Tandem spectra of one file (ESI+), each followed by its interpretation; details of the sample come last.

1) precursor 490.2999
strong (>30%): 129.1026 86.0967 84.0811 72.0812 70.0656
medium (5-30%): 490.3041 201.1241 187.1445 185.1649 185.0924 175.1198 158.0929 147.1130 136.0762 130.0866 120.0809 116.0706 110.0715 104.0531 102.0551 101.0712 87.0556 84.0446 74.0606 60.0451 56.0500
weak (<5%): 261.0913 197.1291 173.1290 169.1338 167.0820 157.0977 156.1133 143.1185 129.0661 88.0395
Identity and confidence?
Small ions: 158.0929 C6H12N3O2+, 147.1130 C6H15N2O2+, 136.0762 C8H10NO+, 130.0866 C6H12NO2+, 129.1026 C6H13N2O+, 120.0809 C8H10N+, 116.0706 C5H10NO2+, 110.0715 C5H8N3+, 102.0551 C4H8NO2+, 101.0712 C4H9N2O+, 87.0556 C3H7N2O+, 86.0967 C5H12N+, 84.0811 C5H10N+, 84.0446 C4H6NO+, 74.0606 C3H8NO+, 72.0812 C4H10N+, 70.0656 C4H8N+, 60.0451 C2H6NO+, 56.0500 C3H6N+. Commonly read as 136.0762 (tyrosine immonium), 120.0809 (phenylalanine immonium), 110.0715 (histidine immonium), though other structures fit. Elutes at 149 s.

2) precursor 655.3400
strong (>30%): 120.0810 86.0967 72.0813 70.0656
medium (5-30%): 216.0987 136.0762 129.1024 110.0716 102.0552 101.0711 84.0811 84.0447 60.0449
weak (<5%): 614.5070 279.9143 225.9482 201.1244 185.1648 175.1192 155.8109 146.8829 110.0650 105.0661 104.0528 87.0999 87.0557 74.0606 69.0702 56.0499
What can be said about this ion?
Candidate ion formulas, none certain: C27H51N4O14+ 0.13. Small ions: 136.0762 C8H10NO+, 129.1024 C6H13N2O+, 120.0810 C8H10N+, 110.0716 C5H8N3+, 102.0552 C4H8NO2+, 101.0711 C4H9N2O+, 86.0967 C5H12N+, 84.0811 C5H10N+, 84.0447 C4H6NO+, 72.0813 C4H10N+, 70.0656 C4H8N+, 60.0449 C2H6NO+. Commonly read as 120.0810 (phenylalanine immonium), 110.0716 (histidine immonium), 86.0967 (leucine or isoleucine immonium), though other structures fit. Elutes at 239 s.

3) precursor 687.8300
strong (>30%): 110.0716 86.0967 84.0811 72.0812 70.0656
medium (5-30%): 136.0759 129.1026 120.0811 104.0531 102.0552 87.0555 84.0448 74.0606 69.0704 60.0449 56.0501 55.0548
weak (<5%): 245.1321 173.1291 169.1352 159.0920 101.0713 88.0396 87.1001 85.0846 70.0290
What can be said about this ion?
Small ions: 136.0759 C8H10NO+, 129.1026 C6H13N2O+, 120.0811 C8H10N+, 110.0716 C5H8N3+, 102.0552 C4H8NO2+, 87.0555 C3H7N2O+, 86.0967 C5H12N+, 84.0811 C5H10N+, 84.0448 C4H6NO+, 74.0606 C3H8NO+, 72.0812 C4H10N+, 70.0656 C4H8N+, 69.0704 C5H9+, 60.0449 C2H6NO+, 56.0501 C3H6N+, 55.0548 C4H7+. Commonly read as 136.0759 (tyrosine immonium), 120.0811 (phenylalanine immonium), 110.0716 (histidine immonium), though other structures fit. Elutes at 253 s.

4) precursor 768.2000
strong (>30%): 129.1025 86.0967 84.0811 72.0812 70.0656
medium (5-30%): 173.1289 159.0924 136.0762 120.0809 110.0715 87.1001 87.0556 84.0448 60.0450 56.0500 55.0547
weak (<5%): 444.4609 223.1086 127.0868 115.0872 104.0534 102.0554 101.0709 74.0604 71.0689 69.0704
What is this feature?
Small ions: 173.1289 C8H17N2O2+, 159.0924 C10H11N2+, 136.0762 C8H10NO+, 129.1025 C6H13N2O+, 120.0809 C8H10N+, 110.0715 C5H8N3+, 87.0556 C3H7N2O+, 86.0967 C5H12N+, 84.0811 C5H10N+, 84.0448 C4H6NO+, 72.0812 C4H10N+, 70.0656 C4H8N+, 60.0450 C2H6NO+, 56.0500 C3H6N+, 55.0547 C4H7+. Commonly read as 136.0762 (tyrosine immonium), 120.0809 (phenylalanine immonium), 110.0715 (histidine immonium), though other structures fit. Elutes at 258 s.

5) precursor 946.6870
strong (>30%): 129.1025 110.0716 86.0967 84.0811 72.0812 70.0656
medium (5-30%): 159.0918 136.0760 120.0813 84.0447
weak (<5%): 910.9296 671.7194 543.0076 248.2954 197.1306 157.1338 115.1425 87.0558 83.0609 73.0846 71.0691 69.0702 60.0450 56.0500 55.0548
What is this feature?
Small ions: 159.0918 C10H11N2+, 136.0760 C8H10NO+, 129.1025 C6H13N2O+, 120.0813 C8H10N+, 110.0716 C5H8N3+, 86.0967 C5H12N+, 84.0811 C5H10N+, 84.0447 C4H6NO+, 72.0812 C4H10N+, 70.0656 C4H8N+. Commonly read as 136.0760 (tyrosine immonium), 120.0813 (phenylalanine immonium), 110.0716 (histidine immonium), though other structures fit. Elutes at 262 s.

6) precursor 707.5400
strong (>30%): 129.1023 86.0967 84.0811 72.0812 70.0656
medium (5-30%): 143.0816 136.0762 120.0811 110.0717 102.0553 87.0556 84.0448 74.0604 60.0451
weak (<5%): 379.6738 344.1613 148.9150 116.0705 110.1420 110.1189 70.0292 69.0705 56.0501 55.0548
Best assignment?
Small ions: 143.0816 C6H11N2O2+, 136.0762 C8H10NO+, 129.1023 C6H13N2O+, 120.0811 C8H10N+, 110.0717 C5H8N3+, 102.0553 C4H8NO2+, 87.0556 C3H7N2O+, 86.0967 C5H12N+, 84.0811 C5H10N+, 84.0448 C4H6NO+, 74.0604 C3H8NO+, 72.0812 C4H10N+, 70.0656 C4H8N+, 60.0451 C2H6NO+. Commonly read as 120.0811 (phenylalanine immonium), 110.0717 (histidine immonium), 86.0967 (leucine or isoleucine immonium), though other structures fit. Elutes at 262 s.

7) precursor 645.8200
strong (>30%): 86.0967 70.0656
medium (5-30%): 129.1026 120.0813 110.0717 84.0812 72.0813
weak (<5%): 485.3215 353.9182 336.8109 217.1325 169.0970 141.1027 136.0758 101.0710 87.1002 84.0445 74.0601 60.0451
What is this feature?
Small ions: 129.1026 C6H13N2O+, 120.0813 C8H10N+, 110.0717 C5H8N3+, 86.0967 C5H12N+, 84.0812 C5H10N+, 72.0813 C4H10N+, 70.0656 C4H8N+. Commonly read as 120.0813 (phenylalanine immonium), 86.0967 (leucine or isoleucine immonium), 70.0656 (proline immonium), though other structures fit. Elutes at 262 s.

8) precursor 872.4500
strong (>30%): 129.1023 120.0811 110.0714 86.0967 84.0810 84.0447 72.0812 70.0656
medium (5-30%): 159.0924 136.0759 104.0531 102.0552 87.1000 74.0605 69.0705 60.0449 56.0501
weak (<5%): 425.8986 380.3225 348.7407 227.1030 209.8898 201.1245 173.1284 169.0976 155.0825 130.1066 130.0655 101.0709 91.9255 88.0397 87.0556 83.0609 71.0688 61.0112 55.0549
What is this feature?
Small ions: 159.0924 C10H11N2+, 136.0759 C8H10NO+, 129.1023 C6H13N2O+, 120.0811 C8H10N+, 110.0714 C5H8N3+, 102.0552 C4H8NO2+, 86.0967 C5H12N+, 84.0810 C5H10N+, 84.0447 C4H6NO+, 74.0605 C3H8NO+, 72.0812 C4H10N+, 70.0656 C4H8N+, 69.0705 C5H9+, 60.0449 C2H6NO+, 56.0501 C3H6N+. Commonly read as 136.0759 (tyrosine immonium), 120.0811 (phenylalanine immonium), 110.0714 (histidine immonium), though other structures fit. Elutes at 271 s.

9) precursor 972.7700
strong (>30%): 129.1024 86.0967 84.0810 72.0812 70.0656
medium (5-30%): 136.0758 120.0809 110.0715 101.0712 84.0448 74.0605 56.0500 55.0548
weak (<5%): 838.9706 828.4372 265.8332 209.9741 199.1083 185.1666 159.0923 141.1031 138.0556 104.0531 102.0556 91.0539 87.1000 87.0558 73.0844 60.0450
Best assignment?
Small ions: 136.0758 C8H10NO+, 129.1024 C6H13N2O+, 120.0809 C8H10N+, 110.0715 C5H8N3+, 101.0712 C4H9N2O+, 86.0967 C5H12N+, 84.0810 C5H10N+, 84.0448 C4H6NO+, 74.0605 C3H8NO+, 72.0812 C4H10N+, 70.0656 C4H8N+, 56.0500 C3H6N+, 55.0548 C4H7+. Commonly read as 136.0758 (tyrosine immonium), 120.0809 (phenylalanine immonium), 110.0715 (histidine immonium), though other structures fit. Elutes at 281 s.

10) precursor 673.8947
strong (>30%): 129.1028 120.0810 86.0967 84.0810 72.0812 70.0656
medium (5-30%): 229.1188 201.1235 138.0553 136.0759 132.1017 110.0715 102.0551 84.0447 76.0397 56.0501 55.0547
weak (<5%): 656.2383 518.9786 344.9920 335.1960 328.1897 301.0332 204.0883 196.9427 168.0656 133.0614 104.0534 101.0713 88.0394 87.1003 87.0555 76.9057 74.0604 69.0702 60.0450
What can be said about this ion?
Small ions: 138.0553 C7H8NO2+, 136.0759 C8H10NO+, 129.1028 C6H13N2O+, 120.0810 C8H10N+, 110.0715 C5H8N3+, 102.0551 C4H8NO2+, 86.0967 C5H12N+, 84.0810 C5H10N+, 84.0447 C4H6NO+, 76.0397 C2H6NO2+, 72.0812 C4H10N+, 70.0656 C4H8N+, 56.0501 C3H6N+, 55.0547 C4H7+. Commonly read as 136.0759 (tyrosine immonium), 120.0810 (phenylalanine immonium), 110.0715 (histidine immonium), though other structures fit. Elutes at 305 s.

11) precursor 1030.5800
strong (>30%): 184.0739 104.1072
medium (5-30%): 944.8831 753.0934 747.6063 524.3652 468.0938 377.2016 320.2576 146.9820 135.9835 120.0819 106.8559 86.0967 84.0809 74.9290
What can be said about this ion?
Small ions: 104.1072 C5H14NO+, 86.0967 C5H12N+, 84.0809 C5H10N+. Commonly read as 104.1072 (choline), though other structures fit. Elutes at 409 s.

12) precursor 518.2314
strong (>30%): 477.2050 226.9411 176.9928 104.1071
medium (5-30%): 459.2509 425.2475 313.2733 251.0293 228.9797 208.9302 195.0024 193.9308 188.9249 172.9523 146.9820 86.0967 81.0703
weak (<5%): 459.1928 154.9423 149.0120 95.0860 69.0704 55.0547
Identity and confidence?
Small ions: 104.1071 C5H14NO+, 86.0967 C5H12N+, 81.0703 C6H9+. Commonly read as 104.1071 (choline), though other structures fit. Elutes at 421 s.

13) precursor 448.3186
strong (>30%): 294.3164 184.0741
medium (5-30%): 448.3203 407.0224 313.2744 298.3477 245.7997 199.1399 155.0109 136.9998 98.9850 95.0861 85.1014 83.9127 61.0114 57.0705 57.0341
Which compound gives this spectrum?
Tentatively the lipid LPE O-18:1 (C23H48NO6P, [M+H-H2O]+). This ion alone may not settle the call. Elutes at 423 s.
Assigned peaks: 57.0341 C3H5O+ | 57.0705 C4H9+ | 85.1014 C6H13+ | 95.0861 C7H11+ | 98.9850 H4O4P+ | 136.9998 C3H6O4P+ | 155.0109 C3H8O5P+ | 184.0741 C5H15NO4P+ | 294.3164 C20H40N+ (loss of C3H7O5P) | 298.3477 C20H44N+ (loss of C3H3O5P) | 448.3203 C23H47NO5P+ precursor

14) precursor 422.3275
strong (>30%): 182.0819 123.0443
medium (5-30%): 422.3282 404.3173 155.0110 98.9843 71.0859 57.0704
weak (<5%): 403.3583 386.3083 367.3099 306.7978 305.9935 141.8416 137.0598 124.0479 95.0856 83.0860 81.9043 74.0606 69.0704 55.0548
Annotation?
Tentative composition C25H44NO4+. Elutes at 435 s.
Assigned peaks: 57.0704 C4H9+ | 69.0704 C5H9+ | 71.0859 C5H11+ | 123.0443 C7H7O2+ | 182.0819 C9H12NO3+ | 404.3173 C25H42NO3+ (loss of H2O) | 422.3282 C25H44NO4+ precursor

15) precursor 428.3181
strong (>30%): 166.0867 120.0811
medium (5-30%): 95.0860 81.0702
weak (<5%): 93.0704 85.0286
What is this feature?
Tentative composition C27H42NO3+. This scan alone may not settle the call. Elutes at 473 s.
Assigned peaks: 81.0702 C6H9+ | 85.0286 C4H5O2+ | 93.0704 C7H9+ | 95.0860 C7H11+ | 120.0811 C8H10N+ | 166.0867 C9H12NO2+

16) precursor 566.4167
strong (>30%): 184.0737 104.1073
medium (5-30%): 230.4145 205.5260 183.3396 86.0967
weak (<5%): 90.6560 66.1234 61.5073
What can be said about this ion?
Probably LPC 21:0, C29H60NO7P, as [M+H]+. Elutes at 479 s.
Assigned peaks: 86.0967 C5H12N+ | 104.1073 C5H14NO+ | 184.0737 C5H15NO4P+

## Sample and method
Organism or sample type: Mus musculus
Mass spectrometer: Q Exactive
Extract: methanol-water (1:1)
Material: caecum
Method: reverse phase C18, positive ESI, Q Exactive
Data set: ABX 3D Mouse Plates 1-16
